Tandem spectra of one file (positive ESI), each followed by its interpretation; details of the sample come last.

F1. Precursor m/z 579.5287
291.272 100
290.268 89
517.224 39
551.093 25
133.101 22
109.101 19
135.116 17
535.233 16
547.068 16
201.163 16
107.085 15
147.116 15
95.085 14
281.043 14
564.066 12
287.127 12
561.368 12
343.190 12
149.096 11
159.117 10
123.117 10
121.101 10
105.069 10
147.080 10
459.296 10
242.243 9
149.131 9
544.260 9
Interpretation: The ion at 290.268 would be the monomer if this is a proton-bound dimer. By mass alone: 159.117 C12H15+, 149.096 C10H13O+, 147.116 C11H15+, 135.116 C10H15+, 133.101 C10H13+, 123.117 C9H15+, 121.101 C9H13+, 109.101 C8H13+, 107.085 C8H11+, 105.069 C8H9+, 95.085 C7H11+. Formula: undetermined. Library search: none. It comes off at 322 s.

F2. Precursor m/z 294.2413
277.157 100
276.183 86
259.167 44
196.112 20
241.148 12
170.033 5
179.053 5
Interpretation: Ion formula C18H32NO2+; adduct and structure open. This scan alone may not settle the call. Some main peaks are unassigned, so the spectrum may be mixed. It comes off at 318 s.

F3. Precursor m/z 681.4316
322.212 100 C17H28N3O3+
308.196 84 C16H26N3O3+
421.280 61 C22H37N4O4+
209.128 60 C11H17N2O2+
195.112 44 C10H15N2O2+
393.285 29 C21H37N4O3+
181.133 25 C10H17N2O+
167.117 20 C9H15N2O+
227.175 12 C12H23N2O2+
213.159 10 C11H21N2O2+
185.165 8 C10H21N2O+
294.217 6 C16H28N3O2+
280.201 6 C15H26N3O2+
199.180 6 C11H23N2O+
Interpretation: Best ion formula, uncertain: C37H57N6O6+. It comes off at 334 s.

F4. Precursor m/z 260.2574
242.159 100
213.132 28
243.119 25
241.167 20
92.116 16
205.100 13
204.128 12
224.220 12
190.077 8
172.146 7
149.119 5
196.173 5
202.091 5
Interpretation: Best ion formula, uncertain: C15H34NO2+. Some main peaks are unassigned, so the spectrum may be mixed. It comes off at 340 s.

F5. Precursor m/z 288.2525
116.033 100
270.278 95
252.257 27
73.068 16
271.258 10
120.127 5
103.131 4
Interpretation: Best ion formula, uncertain: C16H34NO3+. Some main peaks are unassigned, so the spectrum may be mixed. It comes off at 336 s.

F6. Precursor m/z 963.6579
850.612 100
945.712 47
935.684 26
779.608 26
892.643 25 C47H86N7O9+ loss of CHN3O
737.530 22
918.654 22
821.658 14
666.547 12
553.441 7
708.570 7
805.633 6
624.463 6
851.405 5
Interpretation: Ion C48H87N10O10+, likely [2M+H]+ of C24H43N5O5; structure open. Another ion of the same compound would help confirm this. It comes off at 338 s.

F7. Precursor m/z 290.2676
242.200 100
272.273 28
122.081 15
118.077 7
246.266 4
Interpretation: Best ion formula, uncertain: C16H36NO3+. This scan alone may not settle the call. Some main peaks are unassigned, so the spectrum may be mixed. It comes off at 324 s.

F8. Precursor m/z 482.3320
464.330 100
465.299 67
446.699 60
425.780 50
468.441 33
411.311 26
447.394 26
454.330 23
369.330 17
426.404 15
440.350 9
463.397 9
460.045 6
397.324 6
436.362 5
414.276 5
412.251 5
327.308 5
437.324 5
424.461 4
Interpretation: Ion formula C24H44N5O5+; adduct and structure open. This scan alone may not settle the call. Some main peaks are unassigned, so the spectrum may be mixed. It comes off at 338 s.

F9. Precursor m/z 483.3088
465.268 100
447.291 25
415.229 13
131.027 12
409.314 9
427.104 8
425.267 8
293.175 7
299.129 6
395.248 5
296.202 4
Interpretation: Ion formula C30H43O5+; adduct and structure open. This scan alone may not settle the call. Some main peaks are unassigned, so the spectrum may be mixed. It comes off at 334 s.

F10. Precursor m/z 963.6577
298.212 100 C15H28N3O3+
440.286 91
553.370 85
369.249 77
482.333 73
411.295 69
624.406 53
666.453 52
327.202 52
508.348 48
437.311 44
256.165 41 C12H22N3O3+
595.416 37
525.375 35
395.264 35
737.490 34
550.395 33
412.291 33
227.175 33 C12H23N2O2+
621.432 32
511.323 32
524.380 31
366.274 30 C20H36N3O3+
479.358 29
185.128 26 C9H17N2O2+
454.338 24
340.259 24 C18H34N3O3+
383.301 24 C20H39N4O3+
Interpretation: Ion C48H87N10O10+, likely [2M+H]+ of C24H43N5O5; structure open. Another ion of the same compound would help confirm this. It comes off at 328 s.

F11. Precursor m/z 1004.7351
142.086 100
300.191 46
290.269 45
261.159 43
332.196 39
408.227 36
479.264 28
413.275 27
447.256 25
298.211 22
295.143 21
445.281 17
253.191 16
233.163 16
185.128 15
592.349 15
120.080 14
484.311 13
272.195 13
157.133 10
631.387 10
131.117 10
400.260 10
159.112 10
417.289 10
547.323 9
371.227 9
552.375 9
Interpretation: By mass alone: 157.133 C8H17N2O+, 142.086 C7H12NO2+, 131.117 C6H15N2O+, 120.080 C8H10N+. Formula: undetermined. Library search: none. It comes off at 322 s.

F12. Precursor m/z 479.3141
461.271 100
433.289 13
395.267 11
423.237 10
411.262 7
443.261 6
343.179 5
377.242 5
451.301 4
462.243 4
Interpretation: Best ion formula, uncertain: C31H43O4+. Another ion of the same compound would help confirm this. Some main peaks are unassigned, so the spectrum may be mixed. It comes off at 330 s.

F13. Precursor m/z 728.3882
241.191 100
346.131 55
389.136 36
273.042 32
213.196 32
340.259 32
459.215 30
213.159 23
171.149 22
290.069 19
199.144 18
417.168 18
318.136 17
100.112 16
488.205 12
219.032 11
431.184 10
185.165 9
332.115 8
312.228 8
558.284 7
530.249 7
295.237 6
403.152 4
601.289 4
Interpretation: By mass alone: 171.149 C9H19N2O+, 100.112 C6H14N+. Formula: undetermined. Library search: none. It comes off at 342 s.

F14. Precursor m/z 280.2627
280.262 100 C18H34NO+ precursor
263.236 87 C18H31O+ loss of NH3
245.226 70 C18H29+ loss of H2O + NH3
109.101 18 C8H13+
95.085 16 C7H11+
123.116 12 C9H15+
163.148 10 C12H19+
149.132 10 C11H17+
133.101 10 C10H13+
179.179 10 C13H23+
165.163 10 C12H21+
147.116 10 C11H15+
135.116 9 C10H15+
121.101 9 C9H13+
114.091 9 C6H12NO+
161.132 9
97.101 8 C7H13+
175.148 8
128.107 8 C7H14NO+
151.148 8 C11H19+
137.132 8 C10H17+
142.122 7 C8H16NO+
221.226 7 C16H29+ loss of C2H5NO
189.163 6
184.169 5 C11H22NO+ loss of C7H12
156.138 5 C9H18NO+
170.153 5 C10H20NO+
119.085 5 C9H11+
Interpretation: Likely the lipid FA 18:2 amide (C18H33NO, [M+H]+). It comes off at 341 s.

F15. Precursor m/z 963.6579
298.212 100 C15H28N3O3+
553.370 89
440.286 87
369.249 80
411.295 71
482.333 68
624.406 53
666.453 53
508.349 53
737.490 52
327.202 51
437.311 49
595.416 39
256.165 38 C12H22N3O3+
621.432 38
550.395 38
525.375 36
366.274 36 C20H36N3O3+
524.379 35
479.358 35
395.264 33
227.175 33 C12H23N2O2+
412.291 31
383.301 30 C20H39N4O3+
511.323 29
779.537 28
185.128 27 C9H17N2O2+
340.259 24 C18H34N3O3+
Interpretation: Ion C48H87N10O10+, likely [2M+H]+ of C24H43N5O5; structure open. Another ion of the same compound would help confirm this. It comes off at 337 s.

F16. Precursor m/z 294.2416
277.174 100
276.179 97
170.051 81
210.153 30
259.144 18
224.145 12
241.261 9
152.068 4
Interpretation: Best ion formula, uncertain: C18H32NO2+. This scan alone may not settle the call. Some main peaks are unassigned, so the spectrum may be mixed. It comes off at 332 s.

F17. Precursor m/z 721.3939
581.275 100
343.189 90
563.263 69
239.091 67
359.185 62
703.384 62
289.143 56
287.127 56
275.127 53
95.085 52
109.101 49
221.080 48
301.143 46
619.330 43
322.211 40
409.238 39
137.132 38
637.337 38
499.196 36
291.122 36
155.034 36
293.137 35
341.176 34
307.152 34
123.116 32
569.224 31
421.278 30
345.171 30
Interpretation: Mass differences fit H2O to 703.384. Candidate ion formulas, none certain: C42H57O10+ (95% of fragment height). Top candidate: [M+H]+ of C42H56O10. Under C42H57O10+: peaks explained: 703.384 C42H55O9+, 637.337 C37H49O9+, 581.275 C33H41O9+, 563.263 C33H39O8+, 499.196 C27H31O9+, 421.278 C21H41O8+, 409.238 C26H33O4+, 359.185 C21H27O5+, 343.189 C21H27O4+, 307.152 C17H23O5+, 301.143 C18H21O4+, 293.137 C16H21O5+, 291.122 C16H19O5+, 289.143 C17H21O4+, 287.127 C17H19O4+, 275.127 C16H19O4+, 239.091 C12H15O5+, 221.080 C12H13O4+, 155.034 C7H7O4+, 137.132 C10H17+, 123.116 C9H15+, 109.101 C8H13+, 95.085 C7H11+. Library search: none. It comes off at 316 s.

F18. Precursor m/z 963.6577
850.592 100 C46H76N9O6+
945.654 38
779.554 25
892.584 24 C44H78N9O10+ loss of C4H9N
935.702 22
737.507 19
918.657 19 C47H86N10O8+•
821.627 15
666.472 12
708.575 8
805.573 8 C38H77N8O10+
553.374 7
624.513 6
Interpretation: Best ion formula, uncertain: C48H87N10O10+. Another ion of the same compound would help confirm this. It comes off at 328 s.

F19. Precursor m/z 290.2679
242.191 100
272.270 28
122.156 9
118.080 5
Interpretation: Best ion formula, uncertain: C16H36NO3+. This scan alone may not settle the call. Some main peaks are unassigned, so the spectrum may be mixed. It comes off at 334 s.

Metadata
Source given for the study: soil microbial community
MS platform: LTQ Orbitrap Velos Pro
Preparation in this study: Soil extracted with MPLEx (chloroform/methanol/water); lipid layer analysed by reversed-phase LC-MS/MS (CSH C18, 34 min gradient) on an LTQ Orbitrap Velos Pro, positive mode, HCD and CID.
Material: arid grassland soil
Method: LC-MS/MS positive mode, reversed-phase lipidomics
Time: 90 min after wet-up
Treatment: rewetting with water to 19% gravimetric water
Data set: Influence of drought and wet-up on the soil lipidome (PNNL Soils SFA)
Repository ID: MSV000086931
